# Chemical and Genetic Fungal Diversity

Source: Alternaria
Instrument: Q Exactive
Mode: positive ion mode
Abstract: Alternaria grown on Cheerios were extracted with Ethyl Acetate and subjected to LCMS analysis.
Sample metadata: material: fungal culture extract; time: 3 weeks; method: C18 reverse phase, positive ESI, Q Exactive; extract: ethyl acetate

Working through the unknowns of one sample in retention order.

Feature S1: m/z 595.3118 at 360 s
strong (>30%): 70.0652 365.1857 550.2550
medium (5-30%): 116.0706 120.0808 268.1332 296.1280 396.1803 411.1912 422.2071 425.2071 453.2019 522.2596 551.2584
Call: Best ion formula, uncertain: C32H43N4O7+. Another ion of the same compound would help confirm this. (p = 0.85).
Assigned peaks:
70.0652 C4H8N+
116.0706 C5H10NO2+
120.0808 C8H10N+
268.1332 C17H18NO2+
296.1280 C18H18NO3+
365.1857 C22H25N2O3+
396.1803 C23H26NO5+
411.1912 C23H27N2O5+
422.2071 C24H28N3O4+
425.2071 C24H29N2O5+
453.2019 C25H29N2O6+
522.2596 C29H36N3O6+
550.2550 C30H36N3O7+

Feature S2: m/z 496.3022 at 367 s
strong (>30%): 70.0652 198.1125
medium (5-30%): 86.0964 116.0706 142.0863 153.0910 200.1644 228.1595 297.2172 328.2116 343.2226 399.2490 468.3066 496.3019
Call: Best ion formula, uncertain: C25H42N3O7+. (p = 0.59).
Assigned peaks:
70.0652 C4H8N+
86.0964 C5H12N+
116.0706 C5H10NO2+
142.0863 C7H12NO2+
153.0910 C9H13O2+
198.1125 C10H16NO3+
200.1644 C11H22NO2+
228.1595 C12H22NO3+
297.2172 C16H29N2O3+
328.2116 C17H30NO5+
343.2226 C17H31N2O5+
399.2490 C20H35N2O6+
468.3066 C24H42N3O6+
496.3019 C25H42N3O7+ precursor

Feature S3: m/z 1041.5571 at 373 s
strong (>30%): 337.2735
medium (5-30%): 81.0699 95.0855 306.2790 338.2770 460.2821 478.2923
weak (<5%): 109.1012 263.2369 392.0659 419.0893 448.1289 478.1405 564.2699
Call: Fragments with one fitting formula: 95.0855 C7H11+, 81.0699 C6H9+.

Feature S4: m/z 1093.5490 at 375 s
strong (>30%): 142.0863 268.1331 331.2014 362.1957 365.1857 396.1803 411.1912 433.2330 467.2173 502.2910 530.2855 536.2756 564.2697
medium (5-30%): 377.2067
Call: Fragments with one fitting formula: 142.0863 C7H12NO2+.

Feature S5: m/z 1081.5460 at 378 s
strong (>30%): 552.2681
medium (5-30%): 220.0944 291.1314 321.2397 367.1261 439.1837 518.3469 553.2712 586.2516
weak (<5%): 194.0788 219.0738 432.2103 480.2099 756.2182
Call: Best ion formula, uncertain: C56H78N6NaO14+. Another ion of the same compound would help confirm this. Some main peaks are unassigned, so the spectrum may be mixed.

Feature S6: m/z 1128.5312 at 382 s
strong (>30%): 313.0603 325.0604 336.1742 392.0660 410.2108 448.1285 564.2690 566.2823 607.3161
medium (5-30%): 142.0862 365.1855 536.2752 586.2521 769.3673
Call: Fragments with one fitting formula: 142.0862 C7H12NO2+.

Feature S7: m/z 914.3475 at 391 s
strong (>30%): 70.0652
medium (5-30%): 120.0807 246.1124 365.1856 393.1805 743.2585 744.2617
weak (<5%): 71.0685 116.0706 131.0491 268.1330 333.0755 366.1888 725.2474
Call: Fragments with one fitting formula: 120.0807 C8H10N+, 70.0652 C4H8N+.

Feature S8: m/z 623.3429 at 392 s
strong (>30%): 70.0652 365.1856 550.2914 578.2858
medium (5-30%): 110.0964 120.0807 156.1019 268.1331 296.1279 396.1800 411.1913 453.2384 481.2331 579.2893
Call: Best ion formula, uncertain: C34H47N4O7+. (p = 0.59).
Assigned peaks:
70.0652 C4H8N+
110.0964 C7H12N+
120.0807 C8H10N+
156.1019 C8H14NO2+
268.1331 C17H18NO2+
296.1279 C18H18NO3+
365.1856 C22H25N2O3+
396.1800 C23H26NO5+
411.1913 C23H27N2O5+
453.2384 C26H33N2O5+
481.2331 C27H33N2O6+
550.2914 C31H40N3O6+
578.2858 C32H40N3O7+
